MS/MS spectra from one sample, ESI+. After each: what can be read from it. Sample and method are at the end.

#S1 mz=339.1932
above 50% of base peak: 321.1826 [C20H26NaO2+ (loss of H2O)]. 15-50%: 322.1844. below 15%: 83.0854 [C6H11+]	247.1391	288.8426	339.1905 [C20H28NaO3+ (precursor)].
C20H28NaO3+; most likely C20H28O3 as [M+Na]+. No structure assigned. It comes off at 5.9 min.
Chance of each structure for C20H28O3 [M+Na]+: CC(C)(O)c1ccc2c(c1)CCC1C(C)(C(=O)O)CCCC21C 0.48; CC(C)c1ccc2c(c1)C(O)CC1C(C)(C(=O)O)CCCC21C 0.13; something else 0.39

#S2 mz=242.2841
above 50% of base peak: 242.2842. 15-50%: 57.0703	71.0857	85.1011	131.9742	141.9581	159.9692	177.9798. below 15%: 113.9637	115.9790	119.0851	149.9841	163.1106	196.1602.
Ion formula C16H36N+; adduct and structure open. It comes off at 5.9 min.

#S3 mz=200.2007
above 50% of base peak: 200.2008 [C12H26NO+ (precursor)]. 15-50%: 88.0757 [C4H10NO+]. below 15%: 55.9349	57.0703 [C4H9+]	71.0858 [C5H11+]	74.0602 [C3H8NO+]	102.0914 [C5H12NO+ (loss of C7H14)]	116.1071 [C6H14NO+ (loss of C6H12)]	128.9507	131.9743	135.9454	146.9612	149.9849	158.9614.
[M+H]+ of C12H25NO; a weak lead is Dodecanamide, CCCCCCCCCCCC(N)=O or something close to it. It comes off at 6.0 min.
Chance of each structure for C12H25NO [M+H]+: Dodecanamide, CCCCCCCCCCCC(N)=O 0.64; something else 0.36

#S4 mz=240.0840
above 50% of base peak: 87.0440 [C4H7O2+]	172.0968 [C8H14NO3+ (loss of CHNaO2)]. 15-50%: 158.0811 [C7H12NO3+ (loss of C2H3NaO2)]	200.2003	240.0832 [C9H15NNaO5+ (precursor)]. below 15%: 57.0703	73.0286	83.0856	84.9592	86.0601	180.0636.
Tentative composition C9H15NNaO5+. This ion alone may not settle the call. It comes off at 6.0 min.

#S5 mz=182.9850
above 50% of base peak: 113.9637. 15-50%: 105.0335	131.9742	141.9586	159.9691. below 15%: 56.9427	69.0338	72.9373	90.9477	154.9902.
Reads as inorganic or metal-containing ion. It comes off at 6.0 min.

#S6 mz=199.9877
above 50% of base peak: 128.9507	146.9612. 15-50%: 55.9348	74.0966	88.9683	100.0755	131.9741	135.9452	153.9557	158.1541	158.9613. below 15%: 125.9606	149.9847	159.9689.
Reads as inorganic or metal-containing ion. It comes off at 6.0 min.

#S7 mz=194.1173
above 50% of base peak: 135.0440 [C8H7O2+ (loss of C3H9N)]	194.1174 [C11H16NO2+ (precursor)]. 15-50%: 58.0655 [C3H8N+]. below 15%: 107.0490 [C7H7O+ (loss of C4H9NO)]	111.9684	116.9680	136.0474	139.1115.
Tentatively (4-carboxyphenyl)methyl-trimethylazanium, C[N+](C)(C)Cc1ccc(C(=O)O)cc1 (C11H16NO2, [M]+). It comes off at 6.0 min.
Chance of each structure for C11H16NO2 [M]+: (4-carboxyphenyl)methyl-trimethylazanium, C[N+](C)(C)Cc1ccc(C(=O)O)cc1 0.58; (3-carboxyphenyl)methyl-trimethylazanium, C[N+](C)(C)Cc1cccc(C(=O)O)c1 0.06; something else 0.36

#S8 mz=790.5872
above 50% of base peak: 59.0495 [C3H7O+]. 15-50%: 117.0911 [C6H13O2+]	175.1329 [C9H19O3+]. below 15%: 57.0340 [C3H5O+]	115.0748	233.1748	413.1711	447.3481	534.9442.
Likely CC(O)COC(C)COC(C)COC(C)COC(C)COC(C)COC(C)COC(C)COC(C)COC(C)COC(C)COC(C)COC(C)CO (C39H80O14, [M+NH4]+). It comes off at 6.1 min.
Chance of each structure for C39H80O14 [M+NH4]+: CC(O)COC(C)COC(C)COC(C)COC(C)COC(C)COC(C)COC(C)COC(C)COC(C)COC(C)COC(C)COC(C)CO 0.77; something else 0.23

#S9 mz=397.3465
above 50% of base peak: 135.0804 [C9H11O+]	175.1118 [C12H15O+]. 15-50%: 85.0284	161.0965 [C11H13O+]	189.1273 [C13H17O+]	379.3145. below 15%: 81.0700 [C6H9+]	90.9765	95.0855 [C7H11+]	109.1005 [C8H13+]	111.1173 [C8H15+]	123.1167 [C9H15+]	220.9346	397.3484 [C28H45O+ (precursor)].
Ion formula C28H45O+; adduct and structure open. A better scan would help confirm this. It comes off at 6.1 min.
Chance of each structure: CC(C)=CCCC(C)CCCC(C)=CCCC1(C)CCc2cc(C)cc(C)c2O1 as [M+H]+ 0.12; CC(=CCCC1(C)CCc2cc(O)c(C)c(C)c2O1)CCCC(C)CCCC(C)C as [M+H-H2O]+ 0.04; something else 0.84

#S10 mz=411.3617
above 50% of base peak: 149.0962 [C10H13O+]	189.1274 [C13H17O+]. 15-50%: 175.1117 [C12H15O+]. below 15%: 69.0702 [C5H9+]	81.0701	83.0856	95.0856	109.1012	111.1168	137.1325	150.0997	190.1301	203.1429 [C14H19O+]	411.3621 [C29H47O+ (precursor)].
[M+H]+ of C29H46O; a weak lead is CC(C)=CCCC(C)CCCC(C)=CCCC1(C)CCc2cc(C)c(C)c(C)c2O1 or something close to it. It comes off at 6.2 min.
Chance of each structure: CC(C)=CCCC(C)CCCC(C)=CCCC1(C)CCc2cc(C)c(C)c(C)c2O1 as [M+H]+ 0.09; CC(C)=CCCC(C)CCCC(C)CCCC1(C)CCc2c(C)c(O)c(C)c(C)c2O1 as [M+H-H2O]+ 0.06; CC(C)=CCCC(C)CCCC(C)=CCCC1(C)CCc2c(C)cc(C)c(C)c2O1 as [M+H]+ (in silico) 0.03; something else 0.82

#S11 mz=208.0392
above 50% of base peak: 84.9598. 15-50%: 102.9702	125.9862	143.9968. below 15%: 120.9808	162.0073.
Probably not a sample metabolite as such: calcium adduct ion, CaC7H10N3O2+. It comes off at 6.2 min.

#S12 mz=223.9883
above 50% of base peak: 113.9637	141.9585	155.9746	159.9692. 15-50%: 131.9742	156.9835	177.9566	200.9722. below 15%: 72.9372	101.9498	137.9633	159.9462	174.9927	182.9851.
Reads as inorganic or metal-containing ion. It comes off at 6.2 min.

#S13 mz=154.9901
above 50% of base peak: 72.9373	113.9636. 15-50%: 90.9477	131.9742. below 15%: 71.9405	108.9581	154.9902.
Reads as inorganic or metal-containing ion. It comes off at 6.2 min.

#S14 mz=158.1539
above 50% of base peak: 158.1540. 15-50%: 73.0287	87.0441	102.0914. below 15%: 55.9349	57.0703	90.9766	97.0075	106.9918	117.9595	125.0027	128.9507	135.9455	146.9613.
C9H20NO+; most likely C9H19NO as [M+H]+. No structure assigned. It comes off at 6.2 min.

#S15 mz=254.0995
above 50% of base peak: 87.0441 [C4H7O2+]	172.0969 [C8H14NO3+ (loss of C2H3NaO2)]. below 15%: 57.0705	67.0544	69.0701 [C5H9+]	81.0699 [C6H9+]	86.0598	95.0855 [C7H11+]	101.0596 [C5H9O2+]	109.1012	186.1129 [C9H16NO3+ (loss of CHNaO2)]	194.0784	254.0983 [C10H17NNaO5+ (precursor)].
Tentatively 2-[acetyl(2-acetyloxyethyl)amino]ethyl acetate, CC(=O)OCCN(CCOC(C)=O)C(C)=O (C10H17NO5, [M+Na]+). It comes off at 6.2 min.
Chance of each structure for C10H17NO5 [M+Na]+: 2-[acetyl(2-acetyloxyethyl)amino]ethyl acetate, CC(=O)OCCN(CCOC(C)=O)C(C)=O 0.64; something else 0.36

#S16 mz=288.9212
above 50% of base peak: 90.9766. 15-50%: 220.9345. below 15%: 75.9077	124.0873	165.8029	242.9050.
Reads as inorganic or metal-containing ion. It comes off at 6.2 min.

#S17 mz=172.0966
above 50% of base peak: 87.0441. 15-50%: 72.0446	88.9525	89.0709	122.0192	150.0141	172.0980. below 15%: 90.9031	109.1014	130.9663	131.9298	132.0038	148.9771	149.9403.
Tentative composition C8H14NO3+. It comes off at 6.3 min.

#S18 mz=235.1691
above 50% of base peak: 235.1692 [C15H23O2+ (precursor)]. 15-50%: 57.0703 [C4H9+]	179.1066 [C11H15O2+ (loss of C4H8)]. below 15%: 123.0445	152.9473	170.9578	177.0563	180.1104.
Likely 3,5-Ditert-butyl-4-hydroxybenzaldehyde, CC(C)(C)c1cc(C=O)cc(C(C)(C)C)c1O (C15H22O2, [M+H]+). It comes off at 6.3 min.
Chance of each structure for C15H22O2 [M+H]+: 3,5-Ditert-butyl-4-hydroxybenzaldehyde, CC(C)(C)c1cc(C=O)cc(C(C)(C)C)c1O 0.88; 3,5-Di-tert-butylsalicylaldehyde, CC(C)(C)c1cc(C=O)c(O)c(C(C)(C)C)c1 0.06; something else 0.06

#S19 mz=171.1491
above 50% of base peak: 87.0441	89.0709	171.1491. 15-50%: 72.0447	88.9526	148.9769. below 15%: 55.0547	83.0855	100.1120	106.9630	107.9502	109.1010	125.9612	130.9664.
C9H19N2O+; most likely C9H18N2O as [M+H]+. No structure assigned. Some main peaks are unassigned, so the spectrum may be mixed. It comes off at 6.3 min.

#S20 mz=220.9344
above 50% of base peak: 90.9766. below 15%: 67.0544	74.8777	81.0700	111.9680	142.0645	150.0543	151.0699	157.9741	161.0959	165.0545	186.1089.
No formula scored well. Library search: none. It comes off at 6.3 min.

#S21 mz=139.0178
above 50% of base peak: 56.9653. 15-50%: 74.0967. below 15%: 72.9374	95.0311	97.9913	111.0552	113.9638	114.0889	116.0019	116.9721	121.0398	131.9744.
Reads as inorganic or metal-containing ion. It comes off at 6.4 min.

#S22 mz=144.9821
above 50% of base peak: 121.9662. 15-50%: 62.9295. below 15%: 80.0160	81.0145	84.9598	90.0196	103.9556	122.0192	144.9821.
Reads as inorganic or metal-containing ion. It comes off at 6.4 min.

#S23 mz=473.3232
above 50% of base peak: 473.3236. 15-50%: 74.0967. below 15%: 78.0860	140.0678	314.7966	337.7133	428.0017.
Ion formula C27H46NaO5+; adduct and structure open. This ion alone may not settle the call. It comes off at 6.5 min.

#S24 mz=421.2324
above 50% of base peak: 421.2326 [C18H39NaO7P+ (precursor)]. 15-50%: 146.9818 [C2H5NaO4P+]	321.1434 [C12H27NaO6P+]. below 15%: 147.1168 [C11H15+]	203.0442 [C6H13NaO4P+]	221.0551 [C6H15NaO5P+]	325.2523	326.2559	353.2468	354.2504	371.2584	372.2617	403.2847	404.2878.
Likely Tri(butoxyethyl)phosphate, CCCCOCCOP(=O)(OCCOCCCC)OCCOCCCC or a close isomer (C18H39O7P, [M+Na]+). It comes off at 6.5 min.
Chance of each structure for C18H39O7P [M+Na]+: Tri(butoxyethyl)phosphate, CCCCOCCOP(=O)(OCCOCCCC)OCCOCCCC 0.46; tris[2-(2-methylpropoxy)ethyl] phosphate, CC(C)COCCOP(=O)(OCCOCC(C)C)OCCOCC(C)C 0.21; tris[2-[(2-methylpropan-2-yl)oxy]ethyl] phosphate, CC(C)(C)OCCOP(=O)(OCCOC(C)(C)C)OCCOC(C)(C)C 0.04; something else 0.29

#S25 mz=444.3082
above 50% of base peak: 57.0703 [C4H9+]	199.0729 [C6H16O5P+]	299.1614 [C12H28O6P+]. 15-50%: 55.0547 [C4H7+]	83.0856 [C6H11+]	101.0962 [C6H13O+]	399.2501 [C18H40O7P+ (loss of C2H7N)]. below 15%: 59.0497 [C3H7O+]	98.9843 [H4O4P+]	125.0003	143.0105 [C2H8O5P+]	149.0965 [C10H13O+]	165.0913 [C10H13O2+]	300.1642.
C20H47NO7P+; most likely C20H43O7P as [M+NH4]+. No structure assigned. Class: Organic phosphoric acids and derivatives. It comes off at 6.5 min.

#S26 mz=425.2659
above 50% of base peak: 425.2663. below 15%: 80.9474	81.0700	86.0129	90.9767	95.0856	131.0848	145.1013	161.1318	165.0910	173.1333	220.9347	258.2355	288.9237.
Ion formula C25H38NaO4+; adduct and structure open. A better scan would help confirm this. It comes off at 6.5 min.

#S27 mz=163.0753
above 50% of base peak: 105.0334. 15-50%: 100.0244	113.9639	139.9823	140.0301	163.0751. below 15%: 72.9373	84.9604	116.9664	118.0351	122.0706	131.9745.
Ion formula C10H11O2+; adduct and structure open. It comes off at 6.5 min.

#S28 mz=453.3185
above 50% of base peak: 453.3185 [C24H46NaO6+ (precursor)]. 15-50%: 115.0367 [C3H8NaO3+]. below 15%: 67.9617	74.9990	79.0556	85.9832	93.0701 [C7H9+]	119.0857 [C9H11+]	218.2540	273.7397	305.3475	361.2706 [C21H38NaO3+ (loss of C3H8O3)]	408.5015.
Tentative composition C24H46NaO6+. It comes off at 6.5 min.
Chance of each structure for C24H46O6 [M+Na]+: Sorbitan stearate, CCCCCCCCCCCCCCCCCC(=O)OCC(O)C1OCC(O)C1O 0.17; CCC1CCC(CCC2CC(CCCOCC(O)CO)CC2COCC(O)CO)C1 0.04; something else 0.79

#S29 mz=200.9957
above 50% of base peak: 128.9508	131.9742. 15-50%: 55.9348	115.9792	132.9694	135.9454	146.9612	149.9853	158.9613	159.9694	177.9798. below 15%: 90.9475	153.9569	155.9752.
Reads as inorganic or metal-containing ion. It comes off at 6.5 min.

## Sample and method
Species: Mus musculus
Mass spectrometer: Q Exactive
Preparation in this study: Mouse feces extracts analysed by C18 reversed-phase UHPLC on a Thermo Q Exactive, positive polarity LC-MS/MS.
Genotype: wild type
Medium: low-fat diet
Material: feces
Project: SEED - Fpr1
Keywords: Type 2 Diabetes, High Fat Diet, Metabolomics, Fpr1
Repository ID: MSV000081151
